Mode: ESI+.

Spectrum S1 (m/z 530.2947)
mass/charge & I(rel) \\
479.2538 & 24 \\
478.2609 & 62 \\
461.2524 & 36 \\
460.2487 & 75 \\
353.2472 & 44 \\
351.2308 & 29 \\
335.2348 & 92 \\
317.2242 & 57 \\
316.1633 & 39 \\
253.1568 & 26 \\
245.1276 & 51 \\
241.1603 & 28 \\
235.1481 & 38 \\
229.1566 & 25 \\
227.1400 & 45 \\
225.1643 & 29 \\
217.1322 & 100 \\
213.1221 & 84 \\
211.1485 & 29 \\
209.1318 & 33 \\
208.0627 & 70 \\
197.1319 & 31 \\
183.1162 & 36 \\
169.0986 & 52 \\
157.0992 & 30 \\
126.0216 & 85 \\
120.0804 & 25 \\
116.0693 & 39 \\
[M+H]+ of C27H39N5O6; a weak lead is CC(NC(=O)C(N)C(C)C)C(=O)N1CCCC1C(=O)NC(Cc1ccccc1)C(=O)N1CCCC1C(=O)O or something close to it. Class: Polypeptides. Confidence 0.54. Retention time: 2.0 min.
Structure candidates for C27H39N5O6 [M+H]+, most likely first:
  CC(NC(=O)C(N)C(C)C)C(=O)N1CCCC1C(=O)NC(Cc1ccccc1)C(=O)N1CCCC1C(=O)O, p=54%
  other, p=46%
Peak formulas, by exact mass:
  120.0804 C8H10N+
  183.1162 C14H15+
  197.1319 C15H17+
  208.0627 C13H8N2O+•
  209.1318 C16H17+
  211.1485 C16H19+
  225.1643 C17H21+
  229.1566 C14H19N3+•
  235.1481 C18H19+
  245.1276 C14H17N2O2+
  253.1568 C16H19N3+•
  316.1633 C14H24N2O6+•
  351.2308 C24H31O2+ (loss of C3H9N5O4)
  353.2472 C24H33O2+ (loss of C3H7N5O4)
  460.2487 C27H32N4O3+•
  479.2538 C26H33N5O4+•

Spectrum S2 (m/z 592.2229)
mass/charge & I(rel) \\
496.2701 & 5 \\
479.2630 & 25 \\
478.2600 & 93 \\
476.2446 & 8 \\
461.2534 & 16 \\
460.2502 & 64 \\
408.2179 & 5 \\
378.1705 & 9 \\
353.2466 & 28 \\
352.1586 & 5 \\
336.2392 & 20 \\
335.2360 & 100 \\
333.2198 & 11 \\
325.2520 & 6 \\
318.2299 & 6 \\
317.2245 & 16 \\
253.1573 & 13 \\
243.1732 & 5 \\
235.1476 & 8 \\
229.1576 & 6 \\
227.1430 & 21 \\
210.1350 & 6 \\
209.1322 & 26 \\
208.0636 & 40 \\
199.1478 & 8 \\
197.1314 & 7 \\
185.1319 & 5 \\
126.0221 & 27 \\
Tentative composition C26H42NO10S2+. Class: Steroids and steroid derivatives. This scan alone may not settle the call. Confidence 0.88. Retention time: 2.0 min.
Peak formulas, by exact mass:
  126.0221 C2H8NO3S+
  185.1319 C14H17+
  197.1314 C15H17+
  199.1478 C15H19+
  208.0636 C7H14NO4S+
  209.1322 C16H17+
  227.1430 C16H19O+
  229.1576 C16H21O+
  235.1476 C18H19+
  243.1732 C17H23O+
  253.1573 C18H21O+
  317.2245 C24H29+
  325.2520 C23H33O+
  333.2198 C24H29O+
  335.2360 C24H31O+
  353.2466 C24H33O2+
  378.1705 C23H24NO4+
  460.2502 C23H40O7S+•
  496.2701 C26H42NO6S+ (loss of O4S)

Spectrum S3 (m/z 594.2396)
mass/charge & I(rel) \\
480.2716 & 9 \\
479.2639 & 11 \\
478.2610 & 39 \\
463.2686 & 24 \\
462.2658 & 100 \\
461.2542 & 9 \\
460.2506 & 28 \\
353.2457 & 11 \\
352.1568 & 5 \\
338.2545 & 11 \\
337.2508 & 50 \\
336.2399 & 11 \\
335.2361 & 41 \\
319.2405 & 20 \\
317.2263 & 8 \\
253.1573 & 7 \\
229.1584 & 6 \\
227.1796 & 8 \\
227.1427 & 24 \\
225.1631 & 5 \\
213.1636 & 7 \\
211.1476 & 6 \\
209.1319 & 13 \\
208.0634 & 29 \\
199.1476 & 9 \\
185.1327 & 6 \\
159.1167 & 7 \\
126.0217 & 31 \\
Tentative composition C26H44NO10S2+. Class: Steroids and steroid derivatives. Confidence 0.64. Retention time: 2.0 min.
Structure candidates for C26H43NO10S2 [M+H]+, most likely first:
  CC(CCC(=O)NCCS(=O)(=O)O)C1CCC2C3C(O)C=C4CC(OS(=O)(=O)O)CCC4(C)C3CC(O)C12C, p=30%
  other, p=70%
Peak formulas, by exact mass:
  126.0217 C2H8NO3S+
  159.1167 C12H15+
  185.1327 C14H17+
  199.1476 C15H19+
  208.0634 C7H14NO4S+
  209.1319 C16H17+
  211.1476 C16H19+
  213.1636 C16H21+
  225.1631 C17H21+
  227.1427 C16H19O+
  227.1796 C17H23+
  229.1584 C16H21O+
  253.1573 C18H21O+
  317.2263 C24H29+
  319.2405 C24H31+
  335.2361 C24H31O+
  337.2508 C24H33O+
  352.1568 C18H26NO4S+
  353.2457 C24H33O2+
  460.2506 C23H40O7S+•

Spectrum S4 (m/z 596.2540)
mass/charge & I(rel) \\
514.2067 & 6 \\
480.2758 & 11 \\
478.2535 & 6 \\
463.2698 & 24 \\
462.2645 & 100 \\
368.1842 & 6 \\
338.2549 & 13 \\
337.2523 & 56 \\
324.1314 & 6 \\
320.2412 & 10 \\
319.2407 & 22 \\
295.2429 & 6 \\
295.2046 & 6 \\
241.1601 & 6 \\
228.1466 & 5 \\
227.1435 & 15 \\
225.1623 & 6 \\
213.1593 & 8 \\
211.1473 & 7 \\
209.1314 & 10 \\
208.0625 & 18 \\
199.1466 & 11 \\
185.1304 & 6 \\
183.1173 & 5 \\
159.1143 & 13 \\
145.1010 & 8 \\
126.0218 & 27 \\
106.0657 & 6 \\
[M+H]+ of C26H45NO10S2; a weak lead is 3-Sulfocholyltaurine, CC(CCC(=O)NCCS(=O)(=O)O)C1CCC2C3C(O)CC4CC(OS(=O)(=O)O)CCC4(C)C3CC(O)C12C or something close to it. Class: Steroids and steroid derivatives. Confidence 0.52. Retention time: 2.2 min.
Structure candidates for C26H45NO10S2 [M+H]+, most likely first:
  3-Sulfocholyltaurine, CC(CCC(=O)NCCS(=O)(=O)O)C1CCC2C3C(O)CC4CC(OS(=O)(=O)O)CCC4(C)C3CC(O)C12C, p=40%
  CC(CCC(=O)NCCS(=O)(=O)O)C1CCC2C3C(OS(=O)(=O)O)CC4CC(O)CCC4(C)C3CC(O)C12C, p=13%
  CC(CCC(=O)NCCS(=O)(=O)O)C1CCC2C3C(OS(=O)(=O)O)C(O)C4CC(O)CCC4(C)C3CCC12C, p=6%
  other, p=41%
Peak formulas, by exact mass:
  106.0657 C7H8N+
  126.0218 C2H8NO3S+
  145.1010 C11H13+
  183.1173 C14H15+
  208.0625 C7H14NO4S+
  209.1314 C16H17+
  211.1473 C16H19+
  225.1623 C17H21+
  227.1435 C16H19O+
  295.2046 C21H27O+
  295.2429 C22H31+
  319.2407 C24H31+
  337.2523 C24H33O+

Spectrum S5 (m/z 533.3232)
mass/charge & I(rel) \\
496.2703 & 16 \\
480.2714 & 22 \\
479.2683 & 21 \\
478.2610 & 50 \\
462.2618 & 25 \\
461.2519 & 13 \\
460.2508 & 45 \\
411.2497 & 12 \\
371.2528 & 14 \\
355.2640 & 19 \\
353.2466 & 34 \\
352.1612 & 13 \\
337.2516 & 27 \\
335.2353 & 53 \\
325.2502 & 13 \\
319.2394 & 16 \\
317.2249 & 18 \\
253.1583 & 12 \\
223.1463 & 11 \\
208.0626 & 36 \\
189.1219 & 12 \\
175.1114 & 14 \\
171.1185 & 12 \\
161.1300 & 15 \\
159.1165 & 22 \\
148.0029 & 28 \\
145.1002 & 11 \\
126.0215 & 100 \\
[M+NH4]+ of C26H45NO7S; a weak lead is taurohyocholic acid, CC(CCC(=O)NCCS(=O)(=O)O)C1CCC2C3C(O)C(O)C4CC(O)CCC4(C)C3CCC12C or something close to it. Class: Steroids and steroid derivatives. This scan alone may not settle the call. Confidence 0.68. Retention time: 2.2 min.
Structure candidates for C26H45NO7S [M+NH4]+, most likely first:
  taurohyocholic acid, CC(CCC(=O)NCCS(=O)(=O)O)C1CCC2C3C(O)C(O)C4CC(O)CCC4(C)C3CCC12C, p=28%
  CC(CCC(=O)NCCS(=O)(=O)O)C1CCC2C3(O)CCC4CC(O)CCC4(C)C3CC(O)C12C, p=10%
  CC(CCC(=O)NCCS(=O)(=O)O)C1CCC2(O)C3C(O)CC4CC(O)CCC4(C)C3CCC12C, p=5%
  CC(CCC(=O)NCCS(=O)(=O)O)C1CCC2C3C(O)CC4CC(O)CCC4(C)C3(O)CCC12C, p=4%
  other, p=53%
Peak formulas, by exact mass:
  126.0215 C2H8NO3S+
  145.1002 C11H13+
  159.1165 C12H15+
  175.1114 C12H15O+
  223.1463 C9H23N2O2S+
  317.2249 C16H33N2O2S+
  319.2394 C16H35N2O2S+
  355.2640 C24H35O2+ (loss of C2H14N2O5S)
  460.2508 C23H40O7S+•
  479.2683 C26H41NO5S+•

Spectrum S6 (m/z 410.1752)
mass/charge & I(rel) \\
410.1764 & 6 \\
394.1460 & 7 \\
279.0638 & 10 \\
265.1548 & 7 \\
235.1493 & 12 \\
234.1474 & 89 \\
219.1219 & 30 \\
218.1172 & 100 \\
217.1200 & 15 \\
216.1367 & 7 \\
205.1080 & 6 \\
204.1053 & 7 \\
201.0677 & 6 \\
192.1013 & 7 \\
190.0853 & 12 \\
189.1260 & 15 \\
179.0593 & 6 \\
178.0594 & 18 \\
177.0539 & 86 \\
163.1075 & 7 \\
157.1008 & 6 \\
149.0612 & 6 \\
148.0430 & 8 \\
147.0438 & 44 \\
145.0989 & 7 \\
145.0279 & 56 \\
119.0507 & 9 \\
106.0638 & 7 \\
Small ions: 163.1075 C6H15N2O3+, 157.1008 C12H13+. Retention time: 2.2 min.

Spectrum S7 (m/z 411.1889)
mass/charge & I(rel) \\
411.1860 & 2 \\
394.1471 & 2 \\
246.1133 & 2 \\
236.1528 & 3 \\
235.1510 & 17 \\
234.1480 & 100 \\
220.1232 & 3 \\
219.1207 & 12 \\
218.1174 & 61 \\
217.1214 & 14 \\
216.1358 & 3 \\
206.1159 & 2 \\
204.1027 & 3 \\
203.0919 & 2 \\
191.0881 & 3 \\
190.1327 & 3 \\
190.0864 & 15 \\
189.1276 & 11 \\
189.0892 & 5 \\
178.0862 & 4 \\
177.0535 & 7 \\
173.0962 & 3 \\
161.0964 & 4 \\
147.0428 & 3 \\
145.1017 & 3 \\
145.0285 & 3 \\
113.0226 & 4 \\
Tentative composition C23H27N2O5+. This scan alone may not settle the call. Confidence 0.66. Retention time: 2.2 min.
Structure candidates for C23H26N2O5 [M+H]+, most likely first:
  COc1cc(C=CC(=O)NCCCCNC(=O)C=Cc2ccc(O)cc2)ccc1O, p=49%
  other, p=51%
Peak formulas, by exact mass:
  161.0964 C11H13O+
  177.0535 C10H9O3+
  178.0862 C10H12NO2+
  189.1276 C13H17O+
  190.0864 C11H12NO2+
  217.1214 C14H17O2+ (loss of C9H10N2O3)
  218.1174 C13H16NO2+ (loss of C10H11NO3)
  234.1480 C14H20NO2+ (loss of C9H7NO3)

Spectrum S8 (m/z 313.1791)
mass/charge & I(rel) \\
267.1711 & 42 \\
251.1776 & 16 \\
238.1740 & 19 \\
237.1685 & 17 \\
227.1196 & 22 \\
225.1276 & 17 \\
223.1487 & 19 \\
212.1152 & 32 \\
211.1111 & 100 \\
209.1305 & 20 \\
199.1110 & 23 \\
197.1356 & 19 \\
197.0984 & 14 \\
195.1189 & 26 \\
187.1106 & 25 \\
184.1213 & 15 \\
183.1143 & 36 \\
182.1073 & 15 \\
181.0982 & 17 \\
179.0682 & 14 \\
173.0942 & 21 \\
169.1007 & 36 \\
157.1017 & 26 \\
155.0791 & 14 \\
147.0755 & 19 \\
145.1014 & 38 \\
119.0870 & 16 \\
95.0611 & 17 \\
Ion formula C20H25O3+; adduct and structure open. This scan alone may not settle the call. Retention time: 2.3 min.

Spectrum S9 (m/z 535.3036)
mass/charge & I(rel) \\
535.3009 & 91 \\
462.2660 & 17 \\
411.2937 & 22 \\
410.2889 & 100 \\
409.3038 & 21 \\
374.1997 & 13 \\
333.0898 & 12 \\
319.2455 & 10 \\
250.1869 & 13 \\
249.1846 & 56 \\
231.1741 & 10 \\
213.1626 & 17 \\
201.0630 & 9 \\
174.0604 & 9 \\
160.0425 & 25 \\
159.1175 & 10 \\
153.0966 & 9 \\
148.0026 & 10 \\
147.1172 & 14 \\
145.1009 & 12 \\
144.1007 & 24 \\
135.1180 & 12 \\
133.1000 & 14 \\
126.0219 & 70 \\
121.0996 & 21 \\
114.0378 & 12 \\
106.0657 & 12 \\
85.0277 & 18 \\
C25H47N2O8S+; most likely C25H46N2O8S as [M+H]+. No structure assigned. Confidence 0.79. Retention time: 2.3 min.
Structure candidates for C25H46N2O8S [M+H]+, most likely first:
  C[N+](C)(C)CC(CC(=O)[O-])OC(=O)CCCCCCCC=CCCCCCC(=O)NCCS(=O)(=O)O (in silico), p=21%
  other, p=79%
Peak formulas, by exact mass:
  85.0277 C4H5O2+
  106.0657 C7H8N+
  114.0378 C5H8NS+
  126.0219 C2H8NO3S+
  145.1009 C11H13+
  147.1172 C11H15+
  159.1175 C12H15+
  160.0425 C6H10NO2S+
  213.1626 C16H21+
  231.1741 C16H23O+
  249.1846 C16H25O2+
  319.2455 C21H35S+
  374.1997 C18H32NO5S+ (loss of C7H15NO3)
  409.3038 C23H41N2O4+ (loss of C2H6O4S)
  410.2889 C23H40NO5+ (loss of C2H7NO3S)
  535.3009 C25H47N2O8S+ (precursor)

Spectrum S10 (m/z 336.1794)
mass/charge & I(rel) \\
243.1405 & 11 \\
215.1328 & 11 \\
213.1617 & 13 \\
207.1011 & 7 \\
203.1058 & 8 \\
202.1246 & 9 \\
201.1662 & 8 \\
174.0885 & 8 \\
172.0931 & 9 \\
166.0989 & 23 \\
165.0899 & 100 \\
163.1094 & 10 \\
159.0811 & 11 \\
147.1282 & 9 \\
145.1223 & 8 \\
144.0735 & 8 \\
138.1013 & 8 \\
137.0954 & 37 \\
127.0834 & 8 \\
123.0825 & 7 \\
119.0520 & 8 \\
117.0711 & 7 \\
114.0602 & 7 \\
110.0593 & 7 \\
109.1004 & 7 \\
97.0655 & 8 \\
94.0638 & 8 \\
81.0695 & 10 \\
Tentative composition C18H26NO5+. Confidence 0.89. Retention time: 2.3 min.
Peak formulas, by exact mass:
  81.0695 C6H9+
  97.0655 C6H9O+
  109.1004 C8H13+
  110.0593 C6H8NO+
  137.0954 C9H13O+ (loss of C9H13NO4)
  145.1223 C8H17O2+ (loss of C10H9NO3)
  159.0811 C11H11O+ (loss of C7H15NO4)
  165.0899 C10H13O2+ (loss of C8H13NO3)
  166.0989 C10H14O2+•
  203.1058 C13H15O2+ (loss of C5H11NO3)
  207.1011 C12H15O3+ (loss of C6H11NO2)

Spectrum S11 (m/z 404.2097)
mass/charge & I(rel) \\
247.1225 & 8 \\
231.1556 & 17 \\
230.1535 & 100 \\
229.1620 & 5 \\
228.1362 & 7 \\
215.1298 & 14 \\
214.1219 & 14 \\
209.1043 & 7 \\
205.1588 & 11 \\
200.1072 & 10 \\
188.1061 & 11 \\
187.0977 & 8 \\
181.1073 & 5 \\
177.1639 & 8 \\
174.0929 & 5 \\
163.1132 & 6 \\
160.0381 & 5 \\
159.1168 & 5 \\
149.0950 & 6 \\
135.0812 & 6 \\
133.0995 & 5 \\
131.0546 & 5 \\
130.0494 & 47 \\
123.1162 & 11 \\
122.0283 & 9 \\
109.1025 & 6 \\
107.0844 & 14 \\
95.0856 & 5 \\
Tentative composition C19H34NO6S+. This scan alone may not settle the call. Confidence 0.78. Retention time: 2.3 min.
Peak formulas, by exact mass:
  95.0856 C7H11+
  107.0844 C8H11+
  123.1162 C9H15+
  135.0812 C9H11O+
  149.0950 C10H13O+
  159.1168 C12H15+
  177.1639 C13H21+
  181.1073 C7H17O5+
  188.1061 C12H14NO+
  200.1072 C13H14NO+
  205.1588 C14H21O+ (loss of C5H13NO5S)
  214.1219 C14H16NO+ (loss of C5H18O5S)
  215.1298 C14H17NO+•
  229.1620 C13H25OS+ (loss of C6H9NO5)

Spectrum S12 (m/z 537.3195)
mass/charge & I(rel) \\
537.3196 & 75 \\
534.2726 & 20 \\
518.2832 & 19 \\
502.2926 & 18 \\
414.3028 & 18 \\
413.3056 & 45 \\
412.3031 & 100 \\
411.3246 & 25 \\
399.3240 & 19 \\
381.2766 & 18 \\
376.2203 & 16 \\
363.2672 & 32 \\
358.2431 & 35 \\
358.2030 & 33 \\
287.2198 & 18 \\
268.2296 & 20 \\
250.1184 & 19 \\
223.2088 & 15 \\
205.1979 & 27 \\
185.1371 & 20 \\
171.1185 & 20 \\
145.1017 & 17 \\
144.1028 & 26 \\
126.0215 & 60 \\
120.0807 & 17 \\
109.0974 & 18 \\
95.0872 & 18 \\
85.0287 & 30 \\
C25H49N2O8S+; most likely C25H48N2O8S as [M+H]+. No structure assigned. Class: Fatty Acyls. This scan alone may not settle the call. Confidence 0.88. Retention time: 2.3 min.
Structure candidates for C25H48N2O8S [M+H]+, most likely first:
  C[N+](C)(C)CC(CC(=O)[O-])OC(=O)CCCCCCCCCCCCCCC(=O)NCCS(=O)(=O)O (in silico), p=18%
  other, p=82%
Peak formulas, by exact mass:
  85.0287 C4H5O2+
  120.0807 C8H10N+
  126.0215 C2H8NO3S+
  145.1017 C11H13+
  250.1184 C14H18O4+•
  287.2198 C16H31O4+
  358.2030 C18H32NO4S+ (loss of C7H17NO4)
  358.2431 C22H34N2S+•
  363.2672 C18H39N2O3S+ (loss of C7H10O5)
  381.2766 C18H41N2O4S+ (loss of C7H8O4)
  412.3031 C23H42NO5+ (loss of C2H7NO3S)
  414.3028 C23H44NO3S+ (loss of C2H5NO5)
  537.3196 C25H49N2O8S+ (precursor)

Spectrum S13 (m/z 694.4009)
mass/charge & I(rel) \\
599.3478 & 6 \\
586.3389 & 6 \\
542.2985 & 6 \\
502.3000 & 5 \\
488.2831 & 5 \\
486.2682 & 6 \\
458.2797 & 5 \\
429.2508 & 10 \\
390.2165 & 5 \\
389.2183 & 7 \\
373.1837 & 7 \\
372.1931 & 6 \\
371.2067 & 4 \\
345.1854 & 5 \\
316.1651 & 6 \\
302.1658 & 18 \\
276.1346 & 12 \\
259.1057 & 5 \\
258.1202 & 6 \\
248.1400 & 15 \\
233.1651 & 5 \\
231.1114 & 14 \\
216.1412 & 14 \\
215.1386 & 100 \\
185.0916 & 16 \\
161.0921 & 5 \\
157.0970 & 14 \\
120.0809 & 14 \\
Small ions: 157.0970 C7H13N2O2+, 120.0809 C8H10N+. Retention time: 2.4 min.

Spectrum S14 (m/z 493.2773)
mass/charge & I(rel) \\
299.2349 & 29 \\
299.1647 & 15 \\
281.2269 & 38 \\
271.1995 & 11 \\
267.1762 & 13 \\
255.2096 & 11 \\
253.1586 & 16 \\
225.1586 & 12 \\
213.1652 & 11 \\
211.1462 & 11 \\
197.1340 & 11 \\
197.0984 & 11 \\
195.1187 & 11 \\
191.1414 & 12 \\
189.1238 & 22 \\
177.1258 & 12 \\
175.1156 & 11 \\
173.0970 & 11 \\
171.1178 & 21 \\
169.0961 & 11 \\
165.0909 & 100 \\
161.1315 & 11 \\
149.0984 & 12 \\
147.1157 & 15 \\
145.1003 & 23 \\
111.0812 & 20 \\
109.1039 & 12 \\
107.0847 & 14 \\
Tentative composition C27H41O8+. This scan alone may not settle the call. Retention time: 2.4 min.

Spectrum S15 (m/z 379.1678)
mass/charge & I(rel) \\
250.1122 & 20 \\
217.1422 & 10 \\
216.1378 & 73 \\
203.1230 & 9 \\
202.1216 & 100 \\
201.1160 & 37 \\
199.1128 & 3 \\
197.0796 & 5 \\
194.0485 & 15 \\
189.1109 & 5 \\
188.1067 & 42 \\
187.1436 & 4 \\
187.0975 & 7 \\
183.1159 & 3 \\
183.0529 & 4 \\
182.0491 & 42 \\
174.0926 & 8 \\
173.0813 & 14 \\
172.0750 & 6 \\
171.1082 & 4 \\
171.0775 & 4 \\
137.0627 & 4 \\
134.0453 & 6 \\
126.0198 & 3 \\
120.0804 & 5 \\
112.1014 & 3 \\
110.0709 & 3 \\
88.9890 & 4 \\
C19H27N2O4S+; most likely C19H26N2O4S as [M+H]+. No structure assigned. This scan alone may not settle the call. Confidence 0.73. Retention time: 2.4 min.
Peak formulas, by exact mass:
  120.0804 C8H10N+
  134.0453 C4H8NO4+
  137.0627 C5H13O2S+
  172.0750 C11H10NO+
  173.0813 C8H13O4+
  188.1067 C12H14NO+ (loss of C7H13NO3S)
  194.0485 C6H12NO4S+ (loss of C13H15N)
  197.0796 C10H13O4+ (loss of C9H14N2S)
  202.1216 C13H16NO+ (loss of C6H11NO3S)
  216.1378 C14H18NO+ (loss of C5H9NO3S)
  250.1122 C13H18N2OS+•

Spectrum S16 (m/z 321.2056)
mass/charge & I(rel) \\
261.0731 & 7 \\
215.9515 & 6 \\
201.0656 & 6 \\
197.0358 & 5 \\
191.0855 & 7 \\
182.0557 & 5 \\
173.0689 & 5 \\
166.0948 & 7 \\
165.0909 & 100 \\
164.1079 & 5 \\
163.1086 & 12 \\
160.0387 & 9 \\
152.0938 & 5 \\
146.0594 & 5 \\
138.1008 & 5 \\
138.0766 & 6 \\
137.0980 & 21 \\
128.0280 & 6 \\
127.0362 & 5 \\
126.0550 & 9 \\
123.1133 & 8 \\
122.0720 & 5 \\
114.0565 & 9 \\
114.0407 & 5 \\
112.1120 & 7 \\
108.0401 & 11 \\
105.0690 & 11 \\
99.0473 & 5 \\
Tentatively 5'-Carboxy-alpha-chromanol, Cc1c(C)c2c(c(C)c1O)CCC(C)(CCCC(C)C(=O)O)O2 (C19H28O4, [M+H]+). Confidence 0.51. Retention time: 2.4 min.
Structure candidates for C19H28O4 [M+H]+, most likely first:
  5'-Carboxy-alpha-chromanol, Cc1c(C)c2c(c(C)c1O)CCC(C)(CCCC(C)C(=O)O)O2, p=51%
  Cc1c(C)c2c(c(C)c1O)CCC(C)(CCC(=O)OC(C)C)O2, p=4%
  other, p=45%
Peak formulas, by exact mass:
  105.0690 C8H9+
  165.0909 C10H13O2+ (loss of C9H16O2)

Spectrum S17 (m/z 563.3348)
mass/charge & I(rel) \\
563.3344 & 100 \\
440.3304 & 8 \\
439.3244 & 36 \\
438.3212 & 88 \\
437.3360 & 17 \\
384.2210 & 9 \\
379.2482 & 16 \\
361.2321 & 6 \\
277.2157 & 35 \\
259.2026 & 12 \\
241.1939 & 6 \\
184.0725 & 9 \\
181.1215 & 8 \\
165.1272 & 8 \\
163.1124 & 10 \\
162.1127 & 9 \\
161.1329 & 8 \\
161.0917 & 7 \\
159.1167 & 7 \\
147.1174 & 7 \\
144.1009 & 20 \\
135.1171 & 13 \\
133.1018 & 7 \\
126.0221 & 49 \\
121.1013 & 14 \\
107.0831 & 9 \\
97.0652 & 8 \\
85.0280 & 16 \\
Tentative composition C27H51N2O8S+. Confidence 0.72. Retention time: 2.4 min.
Structure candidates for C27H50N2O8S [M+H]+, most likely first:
  C[N+](C)(C)CC(CC(=O)[O-])OC(=O)CCCCCCCC=CCCCCCCCC(=O)NCCS(=O)(=O)O (in silico), p=18%
  other, p=82%
Peak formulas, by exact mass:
  85.0280 C4H5O2+
  97.0652 C6H9O+
  121.1013 C9H13+
  126.0221 C2H8NO3S+
  133.1018 C10H13+
  135.1171 C10H15+
  144.1009 C7H14NO2+
  147.1174 C11H15+
  159.1167 C12H15+
  161.0917 C6H13N2O3+
  161.1329 C12H17+
  162.1127 C7H16NO3+
  163.1124 C11H15O+
  165.1272 C11H17O+
  181.1215 C11H17O2+
  184.0725 C9H12O4+•
  241.1939 C18H25+
  259.2026 C13H27N2O3+
  277.2157 C18H29O2+
  361.2321 C17H33N2O6+
  379.2482 C22H35O5+ (loss of C5H16N2O3S)
  384.2210 C20H34NO4S+ (loss of C7H17NO4)
  437.3360 C25H45N2O4+ (loss of C2H6O4S)
  438.3212 C25H44NO5+ (loss of C2H7NO3S)
  563.3344 C27H51N2O8S+ (precursor)

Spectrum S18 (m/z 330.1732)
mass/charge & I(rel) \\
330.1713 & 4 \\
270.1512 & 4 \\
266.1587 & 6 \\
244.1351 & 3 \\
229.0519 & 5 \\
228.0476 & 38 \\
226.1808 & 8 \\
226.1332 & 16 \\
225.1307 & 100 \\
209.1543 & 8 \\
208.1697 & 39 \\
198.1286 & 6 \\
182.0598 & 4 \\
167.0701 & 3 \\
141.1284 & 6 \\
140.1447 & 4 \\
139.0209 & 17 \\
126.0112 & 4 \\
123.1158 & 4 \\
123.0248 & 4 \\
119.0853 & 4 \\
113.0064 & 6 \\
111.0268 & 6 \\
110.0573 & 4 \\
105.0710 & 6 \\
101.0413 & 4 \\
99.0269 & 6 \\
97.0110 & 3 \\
Tentative composition C16H28NO4S+. This scan alone may not settle the call. Confidence 0.75. Retention time: 2.4 min.
Peak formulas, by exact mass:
  99.0269 C5H7S+
  111.0268 C6H7S+
  113.0064 C5H5OS+
  139.0209 C7H7OS+ (loss of C9H21NO3)
  208.1697 C13H22NO+ (loss of C3H6O3S)
  209.1543 C13H21O2+ (loss of C3H7NO2S)
  225.1307 C13H21OS+ (loss of C3H7NO3)
  226.1808 C13H24NO2+ (loss of C3H4O2S)
  330.1713 C16H28NO4S+ (precursor)

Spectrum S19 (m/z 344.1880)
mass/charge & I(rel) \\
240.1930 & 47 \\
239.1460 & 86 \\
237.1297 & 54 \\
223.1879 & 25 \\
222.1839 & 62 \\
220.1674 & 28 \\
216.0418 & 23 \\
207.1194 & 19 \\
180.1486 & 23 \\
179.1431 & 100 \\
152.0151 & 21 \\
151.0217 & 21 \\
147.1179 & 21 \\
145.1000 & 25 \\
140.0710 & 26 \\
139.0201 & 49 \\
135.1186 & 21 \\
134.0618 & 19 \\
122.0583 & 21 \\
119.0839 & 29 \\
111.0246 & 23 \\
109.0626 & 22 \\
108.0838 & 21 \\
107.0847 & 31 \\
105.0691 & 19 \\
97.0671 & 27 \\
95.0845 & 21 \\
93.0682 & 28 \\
Tentative composition C17H30NO4S+. This scan alone may not settle the call. Confidence 0.78. Retention time: 2.4 min.
Structure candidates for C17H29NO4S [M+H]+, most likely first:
  CCC12CC3CC(O)(C1)CC(C(=O)NCCS(=O)(=O)CC)(C3)C2, p=15%
  other, p=85%
Peak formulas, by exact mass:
  95.0845 C7H11+
  105.0691 C8H9+
  107.0847 C8H11+
  139.0201 C7H7OS+
  140.0710 C7H10NO2+
  151.0217 C8H7OS+ (loss of C9H23NO3)
  179.1431 C12H19O+ (loss of C5H11NO3S)
  207.1194 C13H19S+ (loss of C4H11NO4)
  222.1839 C14H24NO+ (loss of C3H6O3S)
  237.1297 C14H21OS+ (loss of C3H9NO3)
  239.1460 C14H23OS+ (loss of C3H7NO3)

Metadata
Sample origin: Mus musculus
Instrument: impact
Sample: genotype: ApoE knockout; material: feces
Data set: ApoE-Knockout Mice Hypoxia Antibiotics
Tags: Fecal, Mouse, Hypoxia
